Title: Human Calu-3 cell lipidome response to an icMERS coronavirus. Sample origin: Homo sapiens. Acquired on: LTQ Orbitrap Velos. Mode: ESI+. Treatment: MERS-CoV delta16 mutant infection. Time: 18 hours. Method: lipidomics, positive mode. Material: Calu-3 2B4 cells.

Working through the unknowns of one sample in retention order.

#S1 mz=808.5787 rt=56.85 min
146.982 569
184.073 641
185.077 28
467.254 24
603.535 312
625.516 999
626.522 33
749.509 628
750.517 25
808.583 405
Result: A weak lead: PC 36:2, C44H84NO8P, [M+Na]+. This scan alone may not settle the call. Estimated probability 0.63.
Fragment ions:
  808.583 precursor
  749.509 C41H75NaO8P+
  603.535 C39H71O4+
  146.982 C2H5NaO4P+

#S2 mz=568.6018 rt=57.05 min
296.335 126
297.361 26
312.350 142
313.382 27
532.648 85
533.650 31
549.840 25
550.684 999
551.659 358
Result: Composition C37H78NO2+; not identified further. This scan alone may not settle the call.

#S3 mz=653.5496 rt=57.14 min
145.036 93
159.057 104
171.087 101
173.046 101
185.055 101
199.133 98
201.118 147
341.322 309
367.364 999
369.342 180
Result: Composition C43H73O4+; not identified further. This scan alone may not settle the call. Some main peaks are unassigned, so the spectrum may be mixed.

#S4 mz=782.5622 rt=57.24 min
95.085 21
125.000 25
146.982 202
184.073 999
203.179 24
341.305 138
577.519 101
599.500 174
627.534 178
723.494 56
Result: Ion formula probably C42H82NNaO8P+. Estimated probability 0.64.
Fragment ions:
  723.494 C39H73NaO8P+
  341.305 C21H41O3+
  146.982 C2H5NaO4P+

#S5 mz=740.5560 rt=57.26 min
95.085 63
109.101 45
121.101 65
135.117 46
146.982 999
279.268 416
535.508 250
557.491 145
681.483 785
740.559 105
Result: Likely formula C40H80NO7P ([M+Na]+, ion C40H80NNaO7P+). Likely class: Glycerophospholipids. Estimated probability 0.88.
Fragment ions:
  740.559 precursor
  681.483 C37H71NaO7P+
  535.508 C35H67O3+
  279.268 C19H35O+
  146.982 C2H5NaO4P+
  135.117 C10H15+
  121.101 C9H13+
  109.101 C8H13+
  95.085 C7H11+

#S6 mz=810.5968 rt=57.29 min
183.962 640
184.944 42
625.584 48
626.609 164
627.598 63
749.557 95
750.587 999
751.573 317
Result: Ion formula probably C46H85NO8P+. This scan alone may not settle the call.

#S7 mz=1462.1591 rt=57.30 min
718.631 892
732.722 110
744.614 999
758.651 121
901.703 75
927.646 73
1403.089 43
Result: Ion formula probably C80H164N2NaO14P2+. Another ion of the same compound would help confirm this. Some main peaks are unassigned, so the spectrum may be mixed.

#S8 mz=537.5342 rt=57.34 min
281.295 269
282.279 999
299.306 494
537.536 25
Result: [M+H]+ of C34H68N2O2; probably N-[2-(hexadecanoylamino)ethyl]hexadecanamide, CCCCCCCCCCCCCCCC(=O)NCCNC(=O)CCCCCCCCCCCCCCC or a near isomer. Likely class: Fatty Acyls. Estimated probability 0.73.
Candidates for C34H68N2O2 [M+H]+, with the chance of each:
  N-[2-(hexadecanoylamino)ethyl]hexadecanamide, CCCCCCCCCCCCCCCC(=O)NCCNC(=O)CCCCCCCCCCCCCCC, p=73%
  2-hexyl-N-[2-(2-hexyldecanoylamino)ethyl]decanamide, CCCCCCCCC(CCCCCC)C(=O)NCCNC(=O)C(CCCCCC)CCCCCCCC, p=4%
  other, p=23%
Fragment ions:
  537.536 precursor
  299.306 C18H39N2O+
  282.279 C18H36NO+
  281.295 C18H37N2+

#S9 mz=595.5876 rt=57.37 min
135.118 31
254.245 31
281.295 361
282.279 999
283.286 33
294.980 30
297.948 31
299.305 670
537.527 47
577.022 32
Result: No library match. Ranked ion formulas (unconfirmed): C36H75N4O2+ 0.26.

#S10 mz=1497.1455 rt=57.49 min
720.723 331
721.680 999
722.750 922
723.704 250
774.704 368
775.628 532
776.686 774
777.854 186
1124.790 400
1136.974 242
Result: Ion formula probably C82H164NO17P2+. Some main peaks are unassigned, so the spectrum may be mixed.

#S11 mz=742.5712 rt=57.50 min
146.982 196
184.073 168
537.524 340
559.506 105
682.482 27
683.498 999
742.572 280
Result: Ion formula probably C40H82NNaO7P+. Estimated probability 0.71.
Fragment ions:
  742.572 precursor
  683.498 C37H73NaO7P+
  537.524 C35H69O3+
  146.982 C2H5NaO4P+

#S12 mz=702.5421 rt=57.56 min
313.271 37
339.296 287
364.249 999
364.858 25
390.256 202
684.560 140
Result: Composition C39H77NO7P+; not identified further. This scan alone may not settle the call. Estimated probability 0.97.
Fragment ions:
  364.249 C21H34NO4+

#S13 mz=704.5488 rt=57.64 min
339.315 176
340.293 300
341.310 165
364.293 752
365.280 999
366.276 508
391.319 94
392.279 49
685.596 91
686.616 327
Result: Ion formula probably C39H77NO7P+. What was isolated is the M+2 isotope of that ion.

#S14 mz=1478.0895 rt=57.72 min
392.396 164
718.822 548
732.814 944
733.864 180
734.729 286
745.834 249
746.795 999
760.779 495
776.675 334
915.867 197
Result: Ion formula probably C82H156N2NaO14P2+. Another ion of the same compound would help confirm this. Some main peaks are unassigned, so the spectrum may be mixed.

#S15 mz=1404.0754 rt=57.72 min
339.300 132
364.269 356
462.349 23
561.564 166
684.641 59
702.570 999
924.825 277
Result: Composition C78H153N2O14P2+; not identified further. Another ion of the same compound would help confirm this. Some main peaks are unassigned, so the spectrum may be mixed.

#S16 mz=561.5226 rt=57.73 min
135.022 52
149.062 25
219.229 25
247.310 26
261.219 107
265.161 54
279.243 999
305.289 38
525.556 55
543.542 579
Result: Ion formula probably C37H69O3+. This scan alone may not settle the call. Some main peaks are unassigned, so the spectrum may be mixed.

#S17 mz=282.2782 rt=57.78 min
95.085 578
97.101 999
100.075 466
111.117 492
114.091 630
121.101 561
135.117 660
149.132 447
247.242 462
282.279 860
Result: A weak lead: FA 18:1 amide, C18H35NO, [M+H]+. Estimated probability 0.62.
Fragment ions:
  282.279 precursor
  247.242 C18H31+
  149.132 C11H17+
  135.117 C10H15+
  121.101 C9H13+
  114.091 C6H12NO+
  111.117 C8H15+
  100.075 C5H10NO+
  97.101 C7H13+
  95.085 C7H11+

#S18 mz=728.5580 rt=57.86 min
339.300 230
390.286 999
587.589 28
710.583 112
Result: Ion formula probably C41H79NO7P+.

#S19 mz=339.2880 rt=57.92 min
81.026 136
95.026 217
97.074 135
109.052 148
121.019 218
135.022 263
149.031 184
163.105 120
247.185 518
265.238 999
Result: Ion formula probably C21H39O3+. This scan alone may not settle the call. Some main peaks are unassigned, so the spectrum may be mixed.

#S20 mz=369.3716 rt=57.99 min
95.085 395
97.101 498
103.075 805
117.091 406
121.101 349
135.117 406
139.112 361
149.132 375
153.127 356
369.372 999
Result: Ion formula probably C24H49O2+. Estimated probability 0.89.
Fragment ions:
  369.372 precursor
  153.127 C10H17O+
  149.132 C11H17+
  139.112 C9H15O+
  135.117 C10H15+
  121.101 C9H13+
  117.091 C6H13O2+
  103.075 C5H11O2+
  97.101 C7H13+
  95.085 C7H11+

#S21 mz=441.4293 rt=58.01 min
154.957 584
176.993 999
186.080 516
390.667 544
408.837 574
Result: Ion formula probably C28H57O3+. Another ion of the same compound would help confirm this.

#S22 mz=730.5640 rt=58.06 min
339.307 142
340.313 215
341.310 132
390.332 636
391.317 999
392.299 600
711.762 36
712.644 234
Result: Ion formula probably C41H79NO7P+. What was isolated is the M+2 isotope of that ion.

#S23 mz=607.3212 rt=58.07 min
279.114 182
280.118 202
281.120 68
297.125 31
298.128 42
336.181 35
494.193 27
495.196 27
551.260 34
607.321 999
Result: Ion formula probably C33H51O6P2+. What was isolated is the M+2 isotope of that ion.

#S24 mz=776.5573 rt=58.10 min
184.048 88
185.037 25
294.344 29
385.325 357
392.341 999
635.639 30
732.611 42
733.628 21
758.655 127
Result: Ion formula probably C45H79NO7P+. This scan alone may not settle the call. Estimated probability 0.76.

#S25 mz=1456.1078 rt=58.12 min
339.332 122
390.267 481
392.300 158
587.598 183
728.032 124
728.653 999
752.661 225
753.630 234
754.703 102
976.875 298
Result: Ion formula probably C82H157N2O14P2+. Another ion of the same compound would help confirm this. Some main peaks are unassigned, so the spectrum may be mixed.

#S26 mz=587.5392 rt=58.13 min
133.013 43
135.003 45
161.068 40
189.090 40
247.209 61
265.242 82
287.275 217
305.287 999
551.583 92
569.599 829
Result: Ion formula probably C39H71O3+. This scan alone may not settle the call.

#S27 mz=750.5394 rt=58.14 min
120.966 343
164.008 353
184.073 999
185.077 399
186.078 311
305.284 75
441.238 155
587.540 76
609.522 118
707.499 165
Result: Composition C41H78NNaO7P+; not identified further. This scan alone may not settle the call. Estimated probability 0.92.
Fragment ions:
  707.499 C39H73NaO7P+
  587.540 C39H71O3+
  305.284 C21H37O+
  164.008 C2H8NNaO4P+

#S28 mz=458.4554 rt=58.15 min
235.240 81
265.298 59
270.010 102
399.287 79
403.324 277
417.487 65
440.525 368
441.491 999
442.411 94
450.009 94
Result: Ion formula probably C28H60NO3+. This scan alone may not settle the call. Some main peaks are unassigned, so the spectrum may be mixed.

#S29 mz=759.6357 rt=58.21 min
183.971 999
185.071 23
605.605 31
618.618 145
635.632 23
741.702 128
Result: Ion formula probably C43H88N2O6P+. This scan alone may not settle the call. Some main peaks are unassigned, so the spectrum may be mixed.

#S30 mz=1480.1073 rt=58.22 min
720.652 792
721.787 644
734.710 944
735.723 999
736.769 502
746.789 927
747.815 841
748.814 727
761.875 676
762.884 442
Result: Ion formula probably C84H157N2O14P2+. Another ion of the same compound would help confirm this. Some main peaks are unassigned, so the spectrum may be mixed.
